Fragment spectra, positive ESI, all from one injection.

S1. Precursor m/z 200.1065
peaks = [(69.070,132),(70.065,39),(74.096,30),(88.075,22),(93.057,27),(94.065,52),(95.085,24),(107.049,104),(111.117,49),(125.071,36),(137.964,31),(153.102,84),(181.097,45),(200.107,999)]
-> C13H14NO+; most likely C13H13NO as [M+H]+. No structure assigned. RT 1.7 min.
Peak formulas, by exact mass: 69.070 = C5H9+ (C8H5NO lost) | 70.065 = C4H8N+ (C9H6O lost) | 93.057 = C6H7N+• | 94.065 = C6H8N+ (C7H6O lost) | 95.085 = C7H11+ (C6H3NO lost) | 107.049 = C7H7O+ (C6H7N lost) | 200.107 = C13H14NO+ precursor

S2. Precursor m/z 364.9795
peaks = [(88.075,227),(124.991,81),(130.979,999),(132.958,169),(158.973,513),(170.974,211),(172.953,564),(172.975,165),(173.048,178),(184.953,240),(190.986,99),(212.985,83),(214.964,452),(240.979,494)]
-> Likely inorganic or metal-containing ion. RT 1.9 min.

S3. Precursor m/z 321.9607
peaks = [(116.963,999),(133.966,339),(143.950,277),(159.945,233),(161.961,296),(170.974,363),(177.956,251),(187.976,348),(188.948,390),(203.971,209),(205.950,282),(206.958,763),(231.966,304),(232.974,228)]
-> Likely inorganic or metal-containing ion. RT 1.6 min.

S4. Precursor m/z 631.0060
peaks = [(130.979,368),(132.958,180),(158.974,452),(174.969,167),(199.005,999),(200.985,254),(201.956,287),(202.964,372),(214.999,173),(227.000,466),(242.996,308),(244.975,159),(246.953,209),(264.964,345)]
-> Likely inorganic or metal-containing ion. RT 1.7 min.

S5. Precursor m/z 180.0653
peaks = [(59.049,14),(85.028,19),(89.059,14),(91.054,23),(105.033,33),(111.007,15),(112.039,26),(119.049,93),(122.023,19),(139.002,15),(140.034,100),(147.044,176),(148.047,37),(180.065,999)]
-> C9H10NO3+; most likely C9H9NO3 as [M+H]+. No structure assigned. RT 1.7 min.
Peak formulas, by exact mass: 59.049 = C3H7O+ (C6H3NO2 lost) | 85.028 = C4H5O2+ (C5H5NO lost) | 91.054 = C7H7+ (C2H3NO3 lost) | 105.033 = C7H5O+ (C2H5NO2 lost) | 111.007 = C5H3O3+ (C4H7N lost) | 112.039 = C5H6NO2+ (C4H4O lost) | 119.049 = C8H7O+ (CH3NO2 lost) | 122.023 = C6H4NO2+ (C3H6O lost) | 140.034 = C6H6NO3+ (C3H4 lost) | 180.065 = C9H10NO3+ precursor

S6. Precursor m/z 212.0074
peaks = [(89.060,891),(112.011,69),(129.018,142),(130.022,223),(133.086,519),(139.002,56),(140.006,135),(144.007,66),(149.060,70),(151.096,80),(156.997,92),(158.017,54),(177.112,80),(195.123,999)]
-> Unknown. RT 1.8 min.

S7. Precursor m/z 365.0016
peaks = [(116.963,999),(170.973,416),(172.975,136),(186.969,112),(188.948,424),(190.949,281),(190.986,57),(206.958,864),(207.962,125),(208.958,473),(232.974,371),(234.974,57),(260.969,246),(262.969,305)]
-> Likely inorganic or metal-containing ion. RT 1.6 min.

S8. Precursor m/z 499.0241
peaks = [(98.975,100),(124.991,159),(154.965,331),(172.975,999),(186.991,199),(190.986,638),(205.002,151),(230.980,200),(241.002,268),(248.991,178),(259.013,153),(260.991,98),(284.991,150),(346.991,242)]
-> Ranked ion formulas (unconfirmed): C12H21O17P2+, score 0.32. RT 1.7 min.

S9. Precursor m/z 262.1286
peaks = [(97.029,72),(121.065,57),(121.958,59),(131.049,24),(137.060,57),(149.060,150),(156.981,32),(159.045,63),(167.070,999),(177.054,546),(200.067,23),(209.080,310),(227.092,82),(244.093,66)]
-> Tentatively 1-(4-hydroxy-3,5-dimethoxyphenyl)propane-1,2,3-triol, COc1cc(C(O)C(O)CO)cc(OC)c1O (C11H16O6, [M+NH4]+). RT 1.8 min.
Peak formulas, by exact mass: 97.029 = C5H5O2+ (C6H15NO4 lost) | 121.065 = C8H9O+ (C3H11NO5 lost) | 137.060 = C8H9O2+ (C3H11NO4 lost) | 149.060 = C9H9O2+ (C2H11NO4 lost) | 159.045 = C10H7O2+ (CH13NO4 lost) | 167.070 = C9H11O3+ (C2H9NO3 lost) | 177.054 = C10H9O3+ (CH11NO3 lost) | 209.080 = C11H13O4+ (2 H2O + NH3 lost) | 227.092 = C11H15O5+ (H2O + NH3 lost)
Possible structures for C11H16O6 [M+NH4]+ (probability): 1-(4-hydroxy-3,5-dimethoxyphenyl)propane-1,2,3-triol, COc1cc(C(O)C(O)CO)cc(OC)c1O, p=51% | something else, p=49%

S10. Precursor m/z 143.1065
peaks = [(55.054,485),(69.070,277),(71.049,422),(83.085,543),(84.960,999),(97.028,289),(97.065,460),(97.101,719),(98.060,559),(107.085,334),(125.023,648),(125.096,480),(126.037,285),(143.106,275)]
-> Losses from the precursor: H2O to 125.096, CH2O2 to 97.101, C2H6O to 97.065, C2H4O2 to 83.085. Small ions: 125.096 C8H13O+, 97.101 C7H13+, 97.065 C6H9O+, 83.085 C6H11+, 71.049 C4H7O+, 69.070 C5H9+, 55.054 C4H7+. RT 1.7 min.

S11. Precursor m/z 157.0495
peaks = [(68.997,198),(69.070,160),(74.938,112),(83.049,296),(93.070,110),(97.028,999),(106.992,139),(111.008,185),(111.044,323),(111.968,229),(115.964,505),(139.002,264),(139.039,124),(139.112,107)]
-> C7H9O4+; most likely C7H8O4 as [M+H]+. No structure assigned. RT 2.1 min.
Peak formulas, by exact mass: 68.997 = C3HO2+ (C4H8O2 lost) | 69.070 = C5H9+ (C2O4 lost) | 83.049 = C5H7O+ (C2H2O3 lost) | 97.028 = C5H5O2+ (C2H4O2 lost) | 111.008 = C5H3O3+ (C2H6O lost) | 111.044 = C6H7O2+ (CH2O2 lost) | 139.039 = C7H7O3+ (H2O lost)
Possible structures for C7H8O4 [M+H]+ (probability): [(2R)-4-methyl-5-oxo-2H-furan-2-yl] acetate, CC(=O)OC1C=C(C)C(=O)O1, p=7% | 4-carboxymethyl-3-methylbut-2-en-1,4-olide, CC1=CC(=O)OC1CC(=O)O, p=3% | something else, p=90%

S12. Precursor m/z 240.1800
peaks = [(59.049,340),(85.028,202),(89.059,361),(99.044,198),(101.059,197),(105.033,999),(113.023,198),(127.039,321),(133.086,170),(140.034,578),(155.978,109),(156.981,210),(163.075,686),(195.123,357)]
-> Ion formula C10H26NO5+; adduct and structure open. This scan alone may not settle the call. RT 1.7 min.

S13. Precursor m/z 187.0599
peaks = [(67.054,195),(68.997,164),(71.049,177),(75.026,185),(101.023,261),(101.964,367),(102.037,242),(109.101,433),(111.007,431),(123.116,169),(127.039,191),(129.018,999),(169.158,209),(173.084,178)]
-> C8H11O5+; most likely C8H10O5 as [M+H]+. No structure assigned. RT 1.7 min.
Peak formulas, by exact mass: 67.054 = C5H7+ (C3H4O5 lost) | 68.997 = C3HO2+ (C5H10O3 lost) | 71.049 = C4H7O+ (C4H4O4 lost) | 101.023 = C4H5O3+ (C4H6O2 lost) | 111.007 = C5H3O3+ (C3H8O2 lost) | 127.039 = C6H7O3+ (C2H4O2 lost) | 129.018 = C5H5O4+ (C3H6O lost)

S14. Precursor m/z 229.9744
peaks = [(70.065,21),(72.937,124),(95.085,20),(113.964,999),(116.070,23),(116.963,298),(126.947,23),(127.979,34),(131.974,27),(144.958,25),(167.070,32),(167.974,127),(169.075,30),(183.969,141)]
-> Likely inorganic or metal-containing ion. RT 1.7 min.

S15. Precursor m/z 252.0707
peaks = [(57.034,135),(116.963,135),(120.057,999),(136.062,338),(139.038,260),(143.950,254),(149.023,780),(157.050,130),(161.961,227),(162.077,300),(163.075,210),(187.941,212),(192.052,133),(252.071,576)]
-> Small ions: 136.062 C5H6N5+, 57.034 C3H5O+. Often a marker: 136.062 (protonated adenine); isomers are possible. RT 1.6 min.

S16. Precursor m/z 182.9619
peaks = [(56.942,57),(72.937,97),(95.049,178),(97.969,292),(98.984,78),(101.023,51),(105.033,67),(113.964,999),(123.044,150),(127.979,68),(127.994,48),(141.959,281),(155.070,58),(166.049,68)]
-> Probably not a sample metabolite as such: iron adduct ion, FeC5H5NO3+. RT 1.8 min.

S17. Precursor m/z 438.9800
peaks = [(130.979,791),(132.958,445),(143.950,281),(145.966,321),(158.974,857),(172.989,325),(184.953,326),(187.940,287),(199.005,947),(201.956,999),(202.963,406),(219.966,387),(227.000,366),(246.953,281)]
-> Likely inorganic or metal-containing ion. RT 1.8 min.

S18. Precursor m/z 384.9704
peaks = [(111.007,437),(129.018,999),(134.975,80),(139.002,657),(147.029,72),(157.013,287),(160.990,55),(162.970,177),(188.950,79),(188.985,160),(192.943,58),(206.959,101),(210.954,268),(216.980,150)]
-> Ranked ion formulas (unconfirmed): C10H9O14S+, score 0.12. Small ions: 111.007 C5H3O3+. RT 1.7 min.

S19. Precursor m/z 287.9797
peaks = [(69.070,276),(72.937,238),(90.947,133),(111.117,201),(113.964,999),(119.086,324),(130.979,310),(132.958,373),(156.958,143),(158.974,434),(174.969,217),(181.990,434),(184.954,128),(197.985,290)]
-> Likely inorganic or metal-containing ion. RT 1.9 min.

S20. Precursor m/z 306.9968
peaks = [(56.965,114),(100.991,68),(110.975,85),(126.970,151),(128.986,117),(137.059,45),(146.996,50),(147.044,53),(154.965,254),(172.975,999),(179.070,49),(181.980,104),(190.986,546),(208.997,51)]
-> Likely inorganic or metal-containing ion. RT 1.6 min.

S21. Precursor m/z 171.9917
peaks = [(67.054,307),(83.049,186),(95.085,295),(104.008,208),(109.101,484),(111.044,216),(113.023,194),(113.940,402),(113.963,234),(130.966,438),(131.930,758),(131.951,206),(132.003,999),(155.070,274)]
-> Unknown. RT 2.0 min.

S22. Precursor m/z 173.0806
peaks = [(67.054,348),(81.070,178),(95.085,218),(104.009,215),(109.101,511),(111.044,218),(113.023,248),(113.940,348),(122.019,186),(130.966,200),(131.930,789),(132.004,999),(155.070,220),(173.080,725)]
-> Best ion formula, uncertain: C8H13O4+. May be an in-source fragment. Some main peaks are unassigned, so the spectrum may be mixed. RT 2.0 min.

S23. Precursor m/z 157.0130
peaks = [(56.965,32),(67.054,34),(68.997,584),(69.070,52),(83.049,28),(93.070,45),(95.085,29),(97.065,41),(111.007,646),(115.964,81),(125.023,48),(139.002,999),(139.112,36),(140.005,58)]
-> C6H5O5+; most likely C6H4O5 as [M+H]+. No structure assigned. RT 1.8 min.
Peak formulas, by exact mass: 68.997 = C3HO2+ (C3H4O3 lost) | 111.007 = C5H3O3+ (CH2O2 lost)
Possible structures for C6H4O5 [M+H]+ (probability): 2-hydroxy-6-oxopyran-4-carboxylic acid, O=C(O)c1cc(O)oc(=O)c1, p=11% | 2,5-Furandicarboxylic acid, O=C(O)c1ccc(C(=O)O)o1, p=8% | 4-hydroxy-6-oxopyran-3-carboxylic acid, O=C(O)c1coc(=O)cc1O, p=6% | 4-hydroxy-6-oxopyran-2-carboxylic acid, O=C(O)c1cc(O)cc(=O)o1, p=5% | something else, p=70%

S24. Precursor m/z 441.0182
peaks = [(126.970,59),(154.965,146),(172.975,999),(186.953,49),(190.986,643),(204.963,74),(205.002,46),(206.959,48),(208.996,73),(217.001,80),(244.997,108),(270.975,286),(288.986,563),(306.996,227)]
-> Likely inorganic or metal-containing ion. RT 1.7 min.

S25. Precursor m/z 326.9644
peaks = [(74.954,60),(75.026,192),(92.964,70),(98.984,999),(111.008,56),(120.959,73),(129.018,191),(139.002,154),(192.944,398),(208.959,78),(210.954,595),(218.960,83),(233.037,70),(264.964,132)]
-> Likely inorganic or metal-containing ion. RT 1.7 min.

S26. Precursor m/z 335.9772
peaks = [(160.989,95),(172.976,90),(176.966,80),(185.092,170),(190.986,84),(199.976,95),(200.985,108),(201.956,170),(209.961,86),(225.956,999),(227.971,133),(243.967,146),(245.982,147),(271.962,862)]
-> Likely inorganic or metal-containing ion. RT 1.6 min.

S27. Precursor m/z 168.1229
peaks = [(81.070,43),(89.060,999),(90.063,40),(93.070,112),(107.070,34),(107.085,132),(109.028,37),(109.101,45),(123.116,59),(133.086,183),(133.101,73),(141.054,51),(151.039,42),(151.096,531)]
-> Likely Triethylene glycol, OCCOCCOCCO (C6H14O4, [M+NH4]+). Likely class: Organooxygen compounds. RT 1.6 min.
Peak formulas, by exact mass: 89.060 = C4H9O2+ (piece *CCOCCO) | 133.086 = C6H13O3+ (H2O + NH3 lost) | 151.096 = C6H15O4+ (NH3 lost)
Possible structures for C6H14O4 [M+NH4]+ (probability): Triethylene glycol, OCCOCCOCCO, p=77% | something else, p=23%

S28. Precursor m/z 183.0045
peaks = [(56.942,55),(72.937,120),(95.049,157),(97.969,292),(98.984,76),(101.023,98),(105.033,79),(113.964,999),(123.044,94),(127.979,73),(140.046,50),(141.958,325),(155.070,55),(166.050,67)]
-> Small ions: 101.023 C4H5O3+. RT 1.9 min.

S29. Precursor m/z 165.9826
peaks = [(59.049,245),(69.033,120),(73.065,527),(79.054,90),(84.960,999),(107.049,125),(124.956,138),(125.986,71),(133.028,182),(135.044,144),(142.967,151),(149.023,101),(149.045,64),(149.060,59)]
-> Unknown. RT 2.1 min.

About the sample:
The study covers: Aspergillaceae sp., Meruliaceae sp.
Acquired on: Q Exactive Plus
Sample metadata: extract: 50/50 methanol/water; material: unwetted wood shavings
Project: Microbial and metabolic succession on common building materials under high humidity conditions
Keywords: metabolomics, built environment, wood
